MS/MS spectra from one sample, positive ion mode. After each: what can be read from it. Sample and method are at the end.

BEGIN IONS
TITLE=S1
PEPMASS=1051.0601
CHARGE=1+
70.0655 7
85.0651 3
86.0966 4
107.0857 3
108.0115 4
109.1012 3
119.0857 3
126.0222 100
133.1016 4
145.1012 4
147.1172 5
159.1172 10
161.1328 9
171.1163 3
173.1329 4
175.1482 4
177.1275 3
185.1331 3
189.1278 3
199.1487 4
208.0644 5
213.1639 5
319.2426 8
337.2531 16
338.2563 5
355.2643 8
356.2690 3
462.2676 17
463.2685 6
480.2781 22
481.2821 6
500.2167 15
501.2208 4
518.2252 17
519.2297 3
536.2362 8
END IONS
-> By mass alone: 161.1328 C12H17+, 159.1172 C12H15+, 70.0655 C4H8N+. Formula: undetermined. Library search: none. Observed at 3.7 min.

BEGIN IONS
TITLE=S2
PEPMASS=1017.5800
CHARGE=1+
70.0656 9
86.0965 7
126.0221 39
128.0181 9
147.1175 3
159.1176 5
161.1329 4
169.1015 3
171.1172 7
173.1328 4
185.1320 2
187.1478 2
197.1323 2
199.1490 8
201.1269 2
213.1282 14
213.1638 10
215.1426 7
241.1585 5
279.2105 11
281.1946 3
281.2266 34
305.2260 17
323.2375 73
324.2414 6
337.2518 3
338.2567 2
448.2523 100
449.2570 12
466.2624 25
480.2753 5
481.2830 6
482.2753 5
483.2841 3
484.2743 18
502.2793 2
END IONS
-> By mass alone: 171.1172 C13H15+, 159.1176 C12H15+, 86.0965 C5H12N+, 70.0656 C4H8N+. Formula: undetermined. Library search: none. Observed at 3.7 min.

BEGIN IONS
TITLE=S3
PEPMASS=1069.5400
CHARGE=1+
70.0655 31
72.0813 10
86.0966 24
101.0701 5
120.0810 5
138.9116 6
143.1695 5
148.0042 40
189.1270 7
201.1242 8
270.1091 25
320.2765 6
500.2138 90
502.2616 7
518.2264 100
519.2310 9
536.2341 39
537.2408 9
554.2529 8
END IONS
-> By mass alone: 120.0810 C8H10N+, 86.0966 C5H12N+, 72.0813 C4H10N+, 70.0655 C4H8N+. Often a marker: 86.0966 (leucine or isoleucine immonium), 70.0655 (proline immonium); isomers are possible. Formula: undetermined. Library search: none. Observed at 3.7 min.

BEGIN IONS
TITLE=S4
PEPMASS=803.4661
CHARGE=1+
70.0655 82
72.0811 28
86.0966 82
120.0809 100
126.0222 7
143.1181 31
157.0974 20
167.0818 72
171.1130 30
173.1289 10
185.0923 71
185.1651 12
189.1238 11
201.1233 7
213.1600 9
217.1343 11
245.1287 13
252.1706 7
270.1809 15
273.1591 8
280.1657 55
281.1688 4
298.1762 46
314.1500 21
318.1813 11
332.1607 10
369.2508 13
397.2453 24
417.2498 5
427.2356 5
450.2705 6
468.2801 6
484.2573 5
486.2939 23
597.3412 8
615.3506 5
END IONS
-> Tentative composition C39H63N8O10+. Observed at 3.7 min.
Peak assignments: 70.0655: C4H8N+; 72.0811: C4H10N+; 86.0966: C5H12N+; 120.0809: C8H10N+; 143.1181: C7H15N2O+; 157.0974: C7H13N2O2+; 167.0818: C8H11N2O2+; 171.1130: C8H15N2O2+; 173.1289: C8H17N2O2+; 185.0923: C8H13N2O3+; 185.1651: C10H21N2O+; 189.1238: C8H17N2O3+; 201.1233: C9H17N2O3+; 213.1600: C11H21N2O2+; 217.1343: C13H17N2O+; 245.1287: C14H17N2O2+; 252.1706: C13H22N3O2+; 270.1809: C13H24N3O3+; 280.1657: C14H22N3O3+; 298.1762: C14H24N3O4+; 314.1500: C17H20N3O3+; 318.1813: C17H24N3O3+; 332.1607: C17H22N3O4+; 484.2573: C25H34N5O5+; 486.2939: C22H40N5O7+; 615.3506: C31H47N6O7+ (loss of C8H16N2O3)

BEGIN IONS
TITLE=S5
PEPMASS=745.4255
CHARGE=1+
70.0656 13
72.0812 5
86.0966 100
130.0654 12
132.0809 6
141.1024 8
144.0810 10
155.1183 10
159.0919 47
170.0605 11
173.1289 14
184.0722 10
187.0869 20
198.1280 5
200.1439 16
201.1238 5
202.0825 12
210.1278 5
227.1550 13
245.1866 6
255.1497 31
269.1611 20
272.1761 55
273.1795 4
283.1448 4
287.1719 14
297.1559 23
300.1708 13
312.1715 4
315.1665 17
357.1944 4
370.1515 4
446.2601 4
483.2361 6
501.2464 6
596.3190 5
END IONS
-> Tentative composition C36H57N8O9+. Observed at 3.8 min.
Peak assignments: 70.0656: C4H8N+; 72.0812: C4H10N+; 86.0966: C5H12N+; 130.0654: C9H8N+; 132.0809: C9H10N+; 141.1024: C7H13N2O+; 144.0810: C10H10N+; 155.1183: C8H15N2O+; 159.0919: C10H11N2+; 170.0605: C11H8NO+; 173.1289: C8H17N2O2+; 184.0722: C7H10N3O3+; 187.0869: C11H11N2O+; 198.1280: C14H16N+; 200.1439: C14H18N+; 201.1238: C9H17N2O3+; 202.0825: C7H12N3O4+; 210.1278: C15H16N+; 227.1550: C15H19N2+; 245.1866: C12H25N2O3+; 255.1497: C16H19N2O+; 272.1761: C16H22N3O+; 300.1708: C17H22N3O2+; 312.1715: C18H22N3O2+; 501.2464: C24H33N6O6+; 596.3190: C30H42N7O6+ (loss of C6H15NO3)

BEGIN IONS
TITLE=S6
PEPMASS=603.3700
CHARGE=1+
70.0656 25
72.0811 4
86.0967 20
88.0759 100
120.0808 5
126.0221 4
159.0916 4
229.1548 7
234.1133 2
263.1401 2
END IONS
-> By mass alone: 88.0759 C4H10NO+, 86.0967 C5H12N+, 70.0656 C4H8N+. Often a marker: 86.0967 (leucine or isoleucine immonium), 70.0656 (proline immonium); isomers are possible. Ranked ion formulas (unconfirmed): C26H55N2O13+ (96% of fragment height). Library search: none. Observed at 3.8 min.

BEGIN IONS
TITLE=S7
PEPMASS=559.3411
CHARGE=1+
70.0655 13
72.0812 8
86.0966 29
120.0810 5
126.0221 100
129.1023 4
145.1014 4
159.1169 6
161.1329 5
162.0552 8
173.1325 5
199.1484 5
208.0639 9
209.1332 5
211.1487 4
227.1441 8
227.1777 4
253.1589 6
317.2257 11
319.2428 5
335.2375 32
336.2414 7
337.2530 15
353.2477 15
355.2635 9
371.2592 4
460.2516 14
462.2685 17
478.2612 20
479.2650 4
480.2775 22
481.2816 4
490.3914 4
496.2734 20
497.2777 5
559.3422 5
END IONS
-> Tentative composition C28H51N2O7S+. Observed at 3.8 min.
Peak assignments: 70.0655: C4H8N+; 72.0812: C4H10N+; 86.0966: C5H12N+; 120.0810: C8H10N+; 126.0221: C2H8NO3S+; 145.1014: C11H13+; 159.1169: C12H15+; 161.1329: C12H17+; 162.0552: C9H8NO2+; 173.1325: C13H17+; 199.1484: C15H19+; 208.0639: C7H14NO4S+; 209.1332: C16H17+; 227.1441: C16H19O+; 317.2257: C16H33N2O2S+; 319.2428: C16H35N2O2S+; 335.2375: C16H35N2O3S+; 337.2530: C16H37N2O3S+; 353.2477: C16H37N2O4S+; 460.2516: C26H38NO4S+ (loss of C2H13NO3); 462.2685: C26H40NO4S+ (loss of C2H11NO3); 478.2612: C26H40NO5S+ (loss of C2H11NO2); 480.2775: C26H42NO5S+ (loss of C2H9NO2); 496.2734: C26H42NO6S+ (loss of C2H9NO); 559.3422: C28H51N2O7S+ precursor

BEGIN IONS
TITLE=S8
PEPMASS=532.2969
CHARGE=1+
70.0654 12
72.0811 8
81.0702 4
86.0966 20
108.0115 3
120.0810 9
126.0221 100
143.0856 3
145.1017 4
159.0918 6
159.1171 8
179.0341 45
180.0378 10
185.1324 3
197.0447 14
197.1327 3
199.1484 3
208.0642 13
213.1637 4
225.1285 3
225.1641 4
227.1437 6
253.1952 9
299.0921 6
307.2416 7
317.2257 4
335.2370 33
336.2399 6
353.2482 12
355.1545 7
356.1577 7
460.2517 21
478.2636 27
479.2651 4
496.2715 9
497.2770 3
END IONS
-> Tentative composition C26H46NO8S+. A better scan would help confirm this. Observed at 3.8 min.
Peak assignments: 70.0654: C4H8N+; 72.0811: C4H10N+; 86.0966: C5H12N+; 120.0810: C8H10N+; 126.0221: C2H8NO3S+; 159.1171: C12H15+; 179.0341: C9H7O4+; 197.0447: C9H9O5+; 208.0642: C7H14NO4S+; 227.1437: C16H19O+; 253.1952: C19H25+; 307.2416: C23H31+; 335.2370: C24H31O+ (loss of C2H15NO7S); 353.2482: C24H33O2+ (loss of C2H13NO6S); 460.2517: C26H38NO4S+ (loss of H8O4); 478.2636: C26H40NO5S+ (loss of 3 H2O); 496.2715: C26H42NO6S+ (loss of 2 H2O)

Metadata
Source: Mus musculus
Instrument: Q Exactive
Preparation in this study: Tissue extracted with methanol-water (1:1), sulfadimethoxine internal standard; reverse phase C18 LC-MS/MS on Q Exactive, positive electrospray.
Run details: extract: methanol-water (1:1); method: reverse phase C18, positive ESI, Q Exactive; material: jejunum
Study: ABX 3D Mouse Plates 1-16
